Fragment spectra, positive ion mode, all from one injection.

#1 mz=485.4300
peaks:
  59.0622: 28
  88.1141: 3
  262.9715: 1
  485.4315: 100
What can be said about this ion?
Ion formula probably C28H57N2O4+. Another ion of the same compound would help confirm this. Retention time: 5.3 min.

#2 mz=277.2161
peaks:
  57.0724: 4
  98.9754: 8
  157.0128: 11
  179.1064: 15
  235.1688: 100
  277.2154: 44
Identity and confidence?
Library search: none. Ranked ion formulas (unconfirmed): C18H29O2+, score 0.75. If C18H29O2+: assigned ions: 235.1688 C15H23O2+, 179.1064 C11H15O2+. Mass differences fit C3H6 to 235.1688. Retention time: 5.3 min.

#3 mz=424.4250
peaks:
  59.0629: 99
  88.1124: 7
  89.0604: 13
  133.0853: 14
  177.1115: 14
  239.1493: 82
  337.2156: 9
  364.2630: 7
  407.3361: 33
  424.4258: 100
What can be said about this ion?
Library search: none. No confident formula. Small ions: 89.0604 C4H9O2+, 88.1124 C5H14N+. Retention time: 5.4 min.

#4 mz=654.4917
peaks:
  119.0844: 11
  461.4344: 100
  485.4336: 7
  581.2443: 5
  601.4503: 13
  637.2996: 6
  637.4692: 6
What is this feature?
Likely formula C37H64O8 ([M+NH4]+, ion C37H68NO8+). (p = 0.77). Retention time: 5.3 min.
Annotated peaks: m/z 637.4692 C37H65O8+ (NH3 lost); m/z 601.4503 C37H61O6+ (2 H2O + NH3 lost); m/z 485.4336 C33H57O2+; m/z 461.4344 C31H57O2+; m/z 119.0844 C9H11+

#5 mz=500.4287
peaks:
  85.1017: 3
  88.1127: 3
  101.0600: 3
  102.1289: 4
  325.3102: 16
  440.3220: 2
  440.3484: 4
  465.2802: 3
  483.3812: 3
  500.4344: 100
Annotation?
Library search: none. Ranked ion formulas (unconfirmed): C29H58NO5+, score 0.38. Small ions: 102.1289 C6H16N+, 88.1127 C5H14N+, 85.1017 C6H13+. Retention time: 5.3 min.

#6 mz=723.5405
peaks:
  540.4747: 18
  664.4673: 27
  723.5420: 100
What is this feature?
A weak lead: SM 34:2;O2, C39H77N2O6P, [M+Na]+. (p = 0.55). Retention time: 5.3 min.
Annotated peaks: m/z 723.5420 precursor; m/z 664.4673 C36H68NNaO6P+ (C3H9N lost)

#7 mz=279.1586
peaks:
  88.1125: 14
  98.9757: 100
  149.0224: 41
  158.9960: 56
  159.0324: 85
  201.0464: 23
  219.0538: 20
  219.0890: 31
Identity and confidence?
Ion formula probably C16H23O4+. May be an in-source fragment. Some main peaks are unassigned, so the spectrum may be mixed. Retention time: 4.9 min.

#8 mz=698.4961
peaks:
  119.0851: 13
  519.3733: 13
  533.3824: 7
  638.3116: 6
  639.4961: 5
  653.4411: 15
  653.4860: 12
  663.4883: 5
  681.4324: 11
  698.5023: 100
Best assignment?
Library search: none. No confident formula. Mass differences fit C2H7N to 653.4411. Small ions: 119.0851 C9H11+. Retention time: 5.4 min.

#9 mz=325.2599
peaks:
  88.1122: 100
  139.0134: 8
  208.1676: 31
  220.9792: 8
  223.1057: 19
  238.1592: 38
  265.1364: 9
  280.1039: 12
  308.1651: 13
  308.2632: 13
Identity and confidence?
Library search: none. No confident formula. Small ions: 88.1122 C5H14N+. Retention time: 5.1 min.

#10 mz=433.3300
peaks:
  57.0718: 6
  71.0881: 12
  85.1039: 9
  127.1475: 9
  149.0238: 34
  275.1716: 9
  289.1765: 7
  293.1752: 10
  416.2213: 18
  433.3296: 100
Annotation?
Ion formula C27H45O4+; adduct and structure open. This scan alone may not settle the call. Retention time: 5.0 min.

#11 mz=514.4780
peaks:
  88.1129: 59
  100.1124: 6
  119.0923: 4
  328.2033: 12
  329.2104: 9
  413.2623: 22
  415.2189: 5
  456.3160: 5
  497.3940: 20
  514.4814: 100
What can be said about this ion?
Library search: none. No confident formula. Small ions: 100.1124 C6H14N+, 88.1129 C5H14N+. Retention time: 5.3 min.

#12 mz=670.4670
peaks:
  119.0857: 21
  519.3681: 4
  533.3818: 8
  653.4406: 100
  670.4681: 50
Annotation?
Likely formula C40H60O7 ([M+NH4]+, ion C40H64NO7+). (p = 0.79). Retention time: 5.4 min.
Ranked candidates for C40H60O7 [M+NH4]+: CCCCCCCCCCCCCCCCCC(=O)OCC(O)C1OC(c2ccc(C)cc2)OC2COC(c3ccc(C)cc3)OC21, p=0.30; CCCCCCCCCCCCCCCCCC(=O)OCC(O)C1OC(c2ccc(C)c(C)c2)OC2COC(c3ccccc3)OC21 (in silico), p=0.03; CCCCCCCCCCCCCCCC(=O)OCC(O)C1OC(c2ccc(CC)cc2)OC2COC(c3ccc(CC)cc3)OC21 (in silico), p=0.03; something else, p=0.64
Annotated peaks: m/z 670.4681 precursor; m/z 653.4406 C40H61O7+ (NH3 lost); m/z 533.3818 C32H53O6+; m/z 519.3681 C31H51O6+; m/z 119.0857 C9H11+

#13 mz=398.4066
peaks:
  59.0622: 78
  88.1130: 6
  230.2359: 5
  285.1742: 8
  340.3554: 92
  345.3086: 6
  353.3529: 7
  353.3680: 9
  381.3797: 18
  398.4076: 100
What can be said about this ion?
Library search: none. No confident formula. Mass differences fit NH3 to 381.3797. Small ions: 88.1130 C5H14N+. Retention time: 5.3 min.

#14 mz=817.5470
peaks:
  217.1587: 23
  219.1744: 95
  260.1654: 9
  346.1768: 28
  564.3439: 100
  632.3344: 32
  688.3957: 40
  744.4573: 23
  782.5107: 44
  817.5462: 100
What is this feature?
Likely formula C48H69N3O7 ([M+NH4]+, ion C48H73N4O7+). Class: Benzene and substituted derivatives. (p = 0.74). Retention time: 5.3 min.
Ranked candidates for C48H69N3O7 [M+NH4]+: CC(C)(C)c1cc(Cn2c(=O)n(Cc3cc(C(C)(C)C)c(O)c(C(C)(C)C)c3)c(=O)n(C(O)c3cc(C(C)(C)C)c(O)c(C(C)(C)C)c3)c2=O)cc(C(C)(C)C)c1O (in silico), p=0.12; CC(C)(C)c1cc(Cn2c(=O)n(Cc3cc(C(C)(C)C)c(O)c(C(C)(C)C)c3)c(=O)n(Cc3cc(C(C)(C)C)c(O)c(C(C)(C)CO)c3)c2=O)cc(C(C)(C)C)c1O (in silico), p=0.04; something else, p=0.84
Annotated peaks: m/z 817.5462 precursor; m/z 782.5107 C48H68N3O6+ (H2O + NH3 lost); m/z 744.4573 C44H62N3O7+ (C4H11N lost); m/z 688.3957 C40H54N3O7+; m/z 632.3344 C36H46N3O7+; m/z 564.3439 C33H46N3O5+; m/z 346.1768 C18H24N3O4+; m/z 260.1654 C16H22NO2+; m/z 219.1744 C15H23O+; m/z 217.1587 C15H21O+

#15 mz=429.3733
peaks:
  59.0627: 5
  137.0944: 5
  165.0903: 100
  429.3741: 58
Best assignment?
Ion formula probably C29H49O2+. This spectrum alone may not be enough to confirm it. (p = 0.63). Retention time: 5.1 min.
Ranked candidates for C29H48O2 [M+H]+: Cc1c(C)c2c(c(C)c1O)C=CC(C)(CCCC(C)CCCC(C)CCCC(C)C)O2, p=0.19; something else, p=0.81
Annotated peaks: m/z 429.3741 precursor; m/z 165.0903 C10H13O2+

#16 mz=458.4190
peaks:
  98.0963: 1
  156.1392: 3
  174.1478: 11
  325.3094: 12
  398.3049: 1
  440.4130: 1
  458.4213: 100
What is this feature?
Likely formula C27H55NO4 ([M+H]+, ion C27H56NO4+). Class: Fatty Acyls. This scan alone may not settle the call. (p = 0.85). Retention time: 5.0 min.
Annotated peaks: m/z 458.4213 precursor; m/z 440.4130 C27H54NO3+ (H2O lost); m/z 325.3094 C21H41O2+; m/z 174.1478 C9H20NO2+; m/z 156.1392 C9H18NO+; m/z 98.0963 C6H12N+

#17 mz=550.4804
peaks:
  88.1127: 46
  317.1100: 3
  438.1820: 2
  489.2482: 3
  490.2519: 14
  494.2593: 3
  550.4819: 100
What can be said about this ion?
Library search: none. Ranked ion formulas (unconfirmed): C34H64NO4+, score 0.12. Small ions: 88.1127 C5H14N+. Retention time: 4.9 min.

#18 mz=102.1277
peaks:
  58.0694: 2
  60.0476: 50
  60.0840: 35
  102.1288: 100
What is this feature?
Ion formula probably C6H16N+. Retention time: 5.0 min.

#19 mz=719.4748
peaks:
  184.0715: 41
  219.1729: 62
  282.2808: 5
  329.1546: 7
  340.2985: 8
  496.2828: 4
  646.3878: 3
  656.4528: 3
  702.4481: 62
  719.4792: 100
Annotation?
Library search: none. Ranked ion formulas (unconfirmed): C42H63N4O6+, score 0.27. Mass differences fit NH3 to 702.4481. Retention time: 5.2 min.

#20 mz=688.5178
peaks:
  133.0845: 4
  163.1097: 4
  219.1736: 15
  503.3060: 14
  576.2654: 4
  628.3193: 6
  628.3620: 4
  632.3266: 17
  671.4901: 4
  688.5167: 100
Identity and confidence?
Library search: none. No confident formula. Mass differences fit NH3 to 671.4901. Retention time: 5.3 min.

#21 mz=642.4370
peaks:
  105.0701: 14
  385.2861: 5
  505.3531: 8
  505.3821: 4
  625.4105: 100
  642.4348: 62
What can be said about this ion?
Ion formula probably C38H60NO7+. (p = 0.51). Retention time: 5.0 min.
Ranked candidates for C38H56O7 [M+NH4]+: CCCCCCCCCCCCCCCC(=O)OCC(O)C1OC(c2ccc(C)cc2)OC2COC(c3ccc(C)cc3)OC21 (in silico), p=0.10; something else, p=0.90
Annotated peaks: m/z 642.4348 precursor; m/z 625.4105 C38H57O7+ (NH3 lost); m/z 505.3531 C30H49O6+; m/z 105.0701 C8H9+

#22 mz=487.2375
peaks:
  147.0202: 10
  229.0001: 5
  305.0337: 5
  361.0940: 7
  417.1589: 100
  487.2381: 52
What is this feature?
Likely formula C24H40O6P2 ([M+H]+, ion C24H41O6P2+). (p = 0.78). Retention time: 5.1 min.
Ranked candidates for C24H40O6P2 [M+H]+: CC(C)(C)COP1OCC2(CO1)COP(Oc1ccc(C(C)(C)C)cc1C(C)(C)C)OC2 (in silico), p=0.20; something else, p=0.80
Annotated peaks: m/z 487.2381 precursor; m/z 417.1589 C19H31O6P2+ (C5H10 lost); m/z 361.0940 C15H23O6P2+; m/z 305.0337 C11H15O6P2+; m/z 147.0202 C5H8O3P+

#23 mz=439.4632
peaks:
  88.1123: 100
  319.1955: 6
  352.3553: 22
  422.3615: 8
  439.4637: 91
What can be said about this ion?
Ion formula C28H59N2O+; adduct and structure open. This scan alone may not settle the call. (p = 0.91). Retention time: 5.4 min.
Annotated peaks: m/z 439.4637 precursor; m/z 352.3553 C23H46NO+ (C5H13N lost); m/z 88.1123 C5H14N+

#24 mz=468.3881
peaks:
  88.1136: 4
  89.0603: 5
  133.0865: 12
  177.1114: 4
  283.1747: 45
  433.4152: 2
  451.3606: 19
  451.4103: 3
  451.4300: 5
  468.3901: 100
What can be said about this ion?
Tentatively Hexaethylene glycol monododecyl ether, CCCCCCCCCCCCOCCOCCOCCOCCOCCOCCO or a related isomer (C24H50O7, [M+NH4]+). Class: Organooxygen compounds. (p = 0.51). Retention time: 5.2 min.
Ranked candidates for C24H50O7 [M+NH4]+: Hexaethylene glycol monododecyl ether, CCCCCCCCCCCCOCCOCCOCCOCCOCCOCCO, p=0.27; CCCCCCCCCCC(C)OCCOCCOCCOCCOCCOCCO (in silico), p=0.04; CCCCCCCC(CCCC)OCCOCCOCCOCCOCCOCCO, p=0.03; something else, p=0.66
Annotated peaks: m/z 468.3901 precursor; m/z 451.3606 C24H51O7+ (NH3 lost); m/z 283.1747 C12H27O7+

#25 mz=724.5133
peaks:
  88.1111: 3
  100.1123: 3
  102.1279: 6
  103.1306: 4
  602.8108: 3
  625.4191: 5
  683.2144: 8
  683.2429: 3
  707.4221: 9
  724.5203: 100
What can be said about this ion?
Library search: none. No confident formula. Small ions: 102.1279 C6H16N+, 100.1123 C6H14N+, 88.1111 C5H14N+. Retention time: 5.0 min.

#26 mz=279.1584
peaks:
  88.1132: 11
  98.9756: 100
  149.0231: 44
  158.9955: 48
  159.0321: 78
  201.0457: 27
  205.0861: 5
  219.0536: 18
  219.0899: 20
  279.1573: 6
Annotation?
Likely calcium adduct ion: CaC10H27N2O4+. (p = 0.73). Retention time: 5.4 min.

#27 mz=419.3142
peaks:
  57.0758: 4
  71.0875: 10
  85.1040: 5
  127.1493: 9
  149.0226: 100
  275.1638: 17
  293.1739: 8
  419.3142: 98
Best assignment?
Tentatively Diisononyl phthalate, CC(C)CCCCCCOC(=O)c1ccccc1C(=O)OCCCCCCC(C)C or a related isomer (C26H42O4, [M+H]+). Class: Benzene and substituted derivatives. (p = 0.59). Retention time: 5.0 min.
Ranked candidates for C26H42O4 [M+H]+: Diisononyl phthalate, CC(C)CCCCCCOC(=O)c1ccccc1C(=O)OCCCCCCC(C)C, p=0.59; Bis(3,5,5-trimethylhexyl) phthalate, CC(CCOC(=O)c1ccccc1C(=O)OCCC(C)CC(C)(C)C)CC(C)(C)C, p=0.08; something else, p=0.33
Annotated peaks: m/z 419.3142 precursor; m/z 293.1739 C17H25O4+; m/z 275.1638 C17H23O3+; m/z 149.0226 C8H5O3+; m/z 127.1493 C9H19+

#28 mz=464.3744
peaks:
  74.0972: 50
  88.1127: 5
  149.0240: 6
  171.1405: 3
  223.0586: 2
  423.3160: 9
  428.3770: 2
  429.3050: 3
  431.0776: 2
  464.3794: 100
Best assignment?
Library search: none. Ranked ion formulas (unconfirmed): C28H50NO4+, score 0.51. Top candidate: [M+H]+ of C28H49NO4. If C28H50NO4+: peaks explained: 149.0240 C8H5O3+, 88.1127 C5H14N+, 74.0972 C4H12N+. Retention time: 5.0 min.

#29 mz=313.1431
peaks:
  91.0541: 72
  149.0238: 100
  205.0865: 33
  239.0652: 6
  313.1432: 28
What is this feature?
[M+H]+ of C19H20O4; probably Benzyl butyl phthalate, CCCCOC(=O)c1ccccc1C(=O)OCc1ccccc1 or a near isomer. Class: Benzene and substituted derivatives. (p = 0.81). Retention time: 5.0 min.
Ranked candidates for C19H20O4 [M+H]+: Benzyl butyl phthalate, CCCCOC(=O)c1ccccc1C(=O)OCc1ccccc1, p=0.45; something else, p=0.55
Annotated peaks: m/z 313.1432 precursor; m/z 205.0865 C12H13O3+; m/z 149.0238 C8H5O3+; m/z 91.0541 C7H7+

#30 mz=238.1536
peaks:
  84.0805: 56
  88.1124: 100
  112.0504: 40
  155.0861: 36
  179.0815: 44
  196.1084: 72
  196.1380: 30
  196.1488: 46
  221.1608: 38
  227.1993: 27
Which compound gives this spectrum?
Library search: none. No confident formula. Small ions: 88.1124 C5H14N+, 84.0805 C5H10N+. Possible markers: 84.0805 (lysine or pipecolate immonium). Retention time: 5.1 min.

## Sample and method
Species: Rattus norvegicus
Treatment: untrained control
Sex: Male
Time: 14 week of age
Material: plasma
Strain: high capacity runner (HCR)
Method: RP LC-QTOF
Title: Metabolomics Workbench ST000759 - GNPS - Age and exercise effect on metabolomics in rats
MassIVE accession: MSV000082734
